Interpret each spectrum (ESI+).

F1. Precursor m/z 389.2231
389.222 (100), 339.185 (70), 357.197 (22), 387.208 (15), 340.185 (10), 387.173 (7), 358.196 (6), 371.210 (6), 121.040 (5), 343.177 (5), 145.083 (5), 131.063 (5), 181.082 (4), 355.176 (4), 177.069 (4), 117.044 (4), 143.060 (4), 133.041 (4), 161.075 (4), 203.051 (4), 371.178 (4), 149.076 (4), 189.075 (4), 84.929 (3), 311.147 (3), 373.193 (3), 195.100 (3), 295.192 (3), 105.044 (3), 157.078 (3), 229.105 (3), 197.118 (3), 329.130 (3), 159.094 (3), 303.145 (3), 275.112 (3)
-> Tentative composition C25H29N2O2+. Confidence 0.58. Eluted at 2.3 min.
Annotated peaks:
105.044 C6H5N2+
117.044 C7H5N2+
121.040 C6H5N2O+
143.060 C9H7N2+
177.069 C14H9+
339.185 C24H23N2+ (CH6O2 lost)
357.197 C24H25N2O+ (CH4O lost)
389.222 C25H29N2O2+ precursor

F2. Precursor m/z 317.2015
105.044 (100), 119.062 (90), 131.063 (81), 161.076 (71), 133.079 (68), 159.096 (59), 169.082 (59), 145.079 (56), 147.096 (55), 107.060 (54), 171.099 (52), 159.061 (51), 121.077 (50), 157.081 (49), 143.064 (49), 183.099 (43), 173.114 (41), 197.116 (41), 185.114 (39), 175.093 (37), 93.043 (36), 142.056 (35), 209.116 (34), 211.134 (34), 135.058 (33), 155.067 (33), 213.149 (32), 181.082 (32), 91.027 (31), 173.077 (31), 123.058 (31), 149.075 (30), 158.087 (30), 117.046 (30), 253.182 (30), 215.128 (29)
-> Small ions: 107.060 C6H7N2+, 105.044 C6H5N2+. Eluted at 2.3 min.

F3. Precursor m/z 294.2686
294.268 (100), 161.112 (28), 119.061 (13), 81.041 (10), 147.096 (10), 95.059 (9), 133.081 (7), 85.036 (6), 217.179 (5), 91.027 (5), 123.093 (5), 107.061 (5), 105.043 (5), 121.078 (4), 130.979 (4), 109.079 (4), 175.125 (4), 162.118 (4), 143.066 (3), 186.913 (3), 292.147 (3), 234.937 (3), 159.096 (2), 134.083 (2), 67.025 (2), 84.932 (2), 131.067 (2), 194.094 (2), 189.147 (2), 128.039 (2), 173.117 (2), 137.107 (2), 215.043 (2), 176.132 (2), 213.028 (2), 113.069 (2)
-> Not annotated. Eluted at 2.3 min.

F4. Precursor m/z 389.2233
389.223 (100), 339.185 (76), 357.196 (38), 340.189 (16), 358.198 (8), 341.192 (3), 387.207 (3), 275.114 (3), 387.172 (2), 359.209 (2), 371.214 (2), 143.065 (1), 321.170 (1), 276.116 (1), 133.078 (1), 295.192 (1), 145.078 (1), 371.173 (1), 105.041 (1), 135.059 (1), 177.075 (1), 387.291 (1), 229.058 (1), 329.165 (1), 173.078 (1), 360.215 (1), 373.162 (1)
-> Precursor loses CH4O to 357.196. Candidate ion formulas, none certain: C25H29N2O2+ 0.82. The first would be C25H28N2O2 as [M+H]+. Under C25H29N2O2+: peaks explained: 357.196 C24H25N2O+, 339.185 C24H23N2+. Eluted at 2.4 min.

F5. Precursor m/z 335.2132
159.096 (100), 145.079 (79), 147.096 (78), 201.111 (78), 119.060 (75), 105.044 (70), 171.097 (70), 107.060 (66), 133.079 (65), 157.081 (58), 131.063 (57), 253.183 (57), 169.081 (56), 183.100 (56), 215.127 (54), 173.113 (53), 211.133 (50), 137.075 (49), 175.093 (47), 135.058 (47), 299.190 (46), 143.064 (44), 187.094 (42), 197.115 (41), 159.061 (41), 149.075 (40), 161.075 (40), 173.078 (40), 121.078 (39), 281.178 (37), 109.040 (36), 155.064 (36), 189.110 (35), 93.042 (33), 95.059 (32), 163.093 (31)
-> Precursor loses 2 H2O to 299.190. Small ions: 119.060 C7H7N2+, 109.040 C5H5N2O+, 107.060 C6H7N2+, 105.044 C6H5N2+. Eluted at 2.4 min.

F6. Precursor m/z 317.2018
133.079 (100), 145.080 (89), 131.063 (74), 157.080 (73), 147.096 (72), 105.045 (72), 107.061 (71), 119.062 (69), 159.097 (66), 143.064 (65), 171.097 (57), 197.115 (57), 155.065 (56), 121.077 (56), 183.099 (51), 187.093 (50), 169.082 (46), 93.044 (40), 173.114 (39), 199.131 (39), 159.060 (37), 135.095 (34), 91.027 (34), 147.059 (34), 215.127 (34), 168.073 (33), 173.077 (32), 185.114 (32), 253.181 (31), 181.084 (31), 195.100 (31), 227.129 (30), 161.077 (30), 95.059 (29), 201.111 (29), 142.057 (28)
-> Small ions: 107.061 C6H7N2+, 105.045 C6H5N2+. Eluted at 2.4 min.

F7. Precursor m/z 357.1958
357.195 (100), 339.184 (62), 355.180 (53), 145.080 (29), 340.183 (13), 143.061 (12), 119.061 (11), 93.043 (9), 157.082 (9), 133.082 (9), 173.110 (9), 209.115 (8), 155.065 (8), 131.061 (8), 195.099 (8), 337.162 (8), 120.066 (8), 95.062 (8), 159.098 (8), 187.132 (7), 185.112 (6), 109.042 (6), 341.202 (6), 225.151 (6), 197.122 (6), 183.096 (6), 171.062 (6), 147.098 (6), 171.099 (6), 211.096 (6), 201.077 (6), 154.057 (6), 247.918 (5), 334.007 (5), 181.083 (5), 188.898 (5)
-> Precursor loses H2O to 339.184. Small ions: 119.061 C7H7N2+. Eluted at 2.4 min.

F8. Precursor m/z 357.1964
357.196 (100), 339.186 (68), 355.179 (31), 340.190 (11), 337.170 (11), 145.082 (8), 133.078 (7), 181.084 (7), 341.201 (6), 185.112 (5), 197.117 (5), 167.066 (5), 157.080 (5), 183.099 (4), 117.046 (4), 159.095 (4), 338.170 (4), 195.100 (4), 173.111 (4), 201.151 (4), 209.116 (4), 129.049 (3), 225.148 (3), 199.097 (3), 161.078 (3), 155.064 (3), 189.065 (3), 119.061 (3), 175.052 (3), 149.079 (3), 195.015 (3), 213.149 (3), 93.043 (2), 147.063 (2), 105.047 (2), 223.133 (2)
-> Precursor loses H2O to 339.186. Candidate ion formulas, none certain: C16H29N4O3S+ 0.20. Eluted at 2.5 min.

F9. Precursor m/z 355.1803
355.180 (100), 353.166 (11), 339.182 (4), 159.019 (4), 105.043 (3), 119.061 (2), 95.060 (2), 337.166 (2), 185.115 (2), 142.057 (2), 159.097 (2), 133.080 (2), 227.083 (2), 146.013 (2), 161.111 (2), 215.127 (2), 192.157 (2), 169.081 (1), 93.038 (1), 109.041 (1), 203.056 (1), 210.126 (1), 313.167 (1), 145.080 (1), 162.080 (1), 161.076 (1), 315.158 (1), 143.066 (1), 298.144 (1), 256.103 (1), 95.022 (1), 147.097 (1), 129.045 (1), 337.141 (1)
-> Small ions: 129.045 C8H5N2+, 95.060 C5H7N2+. Eluted at 2.6 min.

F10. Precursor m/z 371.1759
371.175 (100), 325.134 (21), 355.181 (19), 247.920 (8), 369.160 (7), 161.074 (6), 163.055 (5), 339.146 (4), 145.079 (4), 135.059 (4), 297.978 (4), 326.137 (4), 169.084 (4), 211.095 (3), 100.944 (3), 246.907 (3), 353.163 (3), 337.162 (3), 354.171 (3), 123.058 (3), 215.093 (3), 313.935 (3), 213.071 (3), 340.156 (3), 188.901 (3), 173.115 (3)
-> Precursor loses C2H6O to 325.134. Small ions: 163.055 C13H7+. Eluted at 2.6 min.

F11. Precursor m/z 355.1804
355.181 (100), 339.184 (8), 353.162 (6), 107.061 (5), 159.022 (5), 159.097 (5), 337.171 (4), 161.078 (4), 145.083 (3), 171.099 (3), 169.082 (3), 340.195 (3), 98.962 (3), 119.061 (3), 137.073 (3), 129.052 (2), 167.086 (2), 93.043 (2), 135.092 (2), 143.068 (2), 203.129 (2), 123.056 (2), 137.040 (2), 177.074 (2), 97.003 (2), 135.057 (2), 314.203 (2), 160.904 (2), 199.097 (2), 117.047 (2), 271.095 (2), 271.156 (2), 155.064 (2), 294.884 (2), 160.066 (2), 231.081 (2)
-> Small ions: 167.086 C13H11+, 135.092 C8H11N2+, 119.061 C7H7N2+. Eluted at 2.6 min.

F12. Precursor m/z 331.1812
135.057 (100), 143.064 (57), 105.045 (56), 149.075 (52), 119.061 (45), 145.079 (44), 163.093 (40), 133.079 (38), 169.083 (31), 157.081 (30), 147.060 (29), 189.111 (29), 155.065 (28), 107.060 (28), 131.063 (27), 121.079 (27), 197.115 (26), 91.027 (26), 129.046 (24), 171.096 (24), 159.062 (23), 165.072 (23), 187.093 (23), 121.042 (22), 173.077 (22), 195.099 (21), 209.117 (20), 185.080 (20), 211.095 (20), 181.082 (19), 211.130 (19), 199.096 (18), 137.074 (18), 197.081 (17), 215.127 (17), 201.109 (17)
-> Small ions: 107.060 C6H7N2+, 105.045 C6H5N2+. Eluted at 2.6 min.

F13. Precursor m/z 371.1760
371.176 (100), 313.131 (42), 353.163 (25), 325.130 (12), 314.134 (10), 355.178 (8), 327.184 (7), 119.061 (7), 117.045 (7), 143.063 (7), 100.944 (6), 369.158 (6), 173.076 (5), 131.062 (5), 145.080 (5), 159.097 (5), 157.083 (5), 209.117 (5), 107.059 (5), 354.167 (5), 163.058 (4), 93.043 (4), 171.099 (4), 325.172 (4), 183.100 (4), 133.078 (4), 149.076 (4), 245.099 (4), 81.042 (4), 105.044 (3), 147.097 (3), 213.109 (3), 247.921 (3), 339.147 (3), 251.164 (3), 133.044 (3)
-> Small ions: 117.045 C7H5N2+, 105.044 C6H5N2+. Eluted at 2.7 min.

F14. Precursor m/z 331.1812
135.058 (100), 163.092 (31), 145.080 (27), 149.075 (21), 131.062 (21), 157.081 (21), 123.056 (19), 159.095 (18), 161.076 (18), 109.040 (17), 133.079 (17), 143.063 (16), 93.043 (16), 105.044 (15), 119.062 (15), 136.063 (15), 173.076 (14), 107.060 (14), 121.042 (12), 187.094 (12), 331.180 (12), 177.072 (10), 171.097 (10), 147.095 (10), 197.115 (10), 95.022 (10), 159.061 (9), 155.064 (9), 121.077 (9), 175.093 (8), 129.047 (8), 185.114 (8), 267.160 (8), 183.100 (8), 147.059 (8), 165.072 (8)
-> Small ions: 109.040 C5H5N2O+, 107.060 C6H7N2+. Eluted at 2.7 min.

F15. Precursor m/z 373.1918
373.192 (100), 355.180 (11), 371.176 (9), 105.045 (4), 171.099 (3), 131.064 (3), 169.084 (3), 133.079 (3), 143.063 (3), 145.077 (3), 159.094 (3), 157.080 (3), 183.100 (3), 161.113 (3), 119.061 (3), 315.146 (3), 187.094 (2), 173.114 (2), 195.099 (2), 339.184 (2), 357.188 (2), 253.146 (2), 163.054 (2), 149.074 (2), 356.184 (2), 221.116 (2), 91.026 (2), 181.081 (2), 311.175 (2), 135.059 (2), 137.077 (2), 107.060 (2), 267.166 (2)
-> Precursor loses H2O to 355.180. Small ions: 119.061 C7H7N2+, 107.060 C6H7N2+, 105.045 C6H5N2+. Eluted at 2.7 min.

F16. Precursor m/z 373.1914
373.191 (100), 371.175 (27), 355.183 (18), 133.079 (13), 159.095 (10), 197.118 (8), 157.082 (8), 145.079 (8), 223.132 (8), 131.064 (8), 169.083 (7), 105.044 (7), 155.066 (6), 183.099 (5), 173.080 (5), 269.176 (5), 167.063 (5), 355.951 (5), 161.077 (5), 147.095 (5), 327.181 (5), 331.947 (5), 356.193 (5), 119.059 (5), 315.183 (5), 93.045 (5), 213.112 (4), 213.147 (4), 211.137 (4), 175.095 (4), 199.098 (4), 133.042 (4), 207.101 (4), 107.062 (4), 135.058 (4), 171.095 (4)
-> Precursor loses C6H10O5 to 211.137. Small ions: 93.045 C5H5N2+. Eluted at 2.7 min.

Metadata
Organism: Sarcophyton glaucum
Acquired on: maXis
Strain: S. glaucum clade F
Latitude and longitude as deposited: 7.18 N, 134.36 E
Setting: Wonder Channel
Method: C18 reverse phase, ESI positive, maXis
Material: soft coral crude extract
Extract: dichloromethane-methanol (1:1)
Title: Sarcophyton coral samples from Palau
Tags: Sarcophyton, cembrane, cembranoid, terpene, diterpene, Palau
